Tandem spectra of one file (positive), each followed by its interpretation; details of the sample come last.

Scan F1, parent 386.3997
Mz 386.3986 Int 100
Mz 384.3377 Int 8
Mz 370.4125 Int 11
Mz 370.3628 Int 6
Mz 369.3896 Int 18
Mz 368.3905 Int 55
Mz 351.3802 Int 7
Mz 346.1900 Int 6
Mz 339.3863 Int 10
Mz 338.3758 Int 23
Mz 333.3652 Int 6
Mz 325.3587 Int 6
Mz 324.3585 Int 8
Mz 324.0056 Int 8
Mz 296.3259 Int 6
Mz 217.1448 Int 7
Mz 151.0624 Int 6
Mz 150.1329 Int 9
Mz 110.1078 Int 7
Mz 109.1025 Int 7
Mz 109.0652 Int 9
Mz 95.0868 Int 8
C24H52NO2+; most likely C24H51NO2 as [M+H]+. No structure assigned. Retention 7.8 min.

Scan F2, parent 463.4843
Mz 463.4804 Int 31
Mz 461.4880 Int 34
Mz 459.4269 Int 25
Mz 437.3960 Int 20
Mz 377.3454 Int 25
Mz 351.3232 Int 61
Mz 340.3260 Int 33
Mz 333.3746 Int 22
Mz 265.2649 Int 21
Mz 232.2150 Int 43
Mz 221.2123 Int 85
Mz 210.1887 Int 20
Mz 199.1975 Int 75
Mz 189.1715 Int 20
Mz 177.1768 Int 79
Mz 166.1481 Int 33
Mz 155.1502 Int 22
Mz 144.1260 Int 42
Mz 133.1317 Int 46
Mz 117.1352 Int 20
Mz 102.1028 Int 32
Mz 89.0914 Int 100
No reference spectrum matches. No confident formula. Low-mass fragments fit 102.1028 C4H12N3+. Retention 8.1 min.

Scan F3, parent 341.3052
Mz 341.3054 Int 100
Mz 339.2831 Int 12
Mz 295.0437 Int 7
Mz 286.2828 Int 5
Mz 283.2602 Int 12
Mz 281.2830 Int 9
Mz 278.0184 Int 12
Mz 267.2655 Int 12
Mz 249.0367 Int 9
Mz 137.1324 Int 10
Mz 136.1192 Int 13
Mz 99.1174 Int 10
Best ion formula, uncertain: C21H41O3+. This ion alone may not settle the call. Retention 8.1 min.

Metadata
Species named by the depositors: Homo sapiens
MS platform: maXis
Preparation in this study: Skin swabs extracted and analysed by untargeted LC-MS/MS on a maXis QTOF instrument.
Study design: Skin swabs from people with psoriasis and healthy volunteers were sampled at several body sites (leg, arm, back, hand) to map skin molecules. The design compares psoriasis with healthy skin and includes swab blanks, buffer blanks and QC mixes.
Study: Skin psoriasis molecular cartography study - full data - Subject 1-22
Tags: Skin, Psoriasis
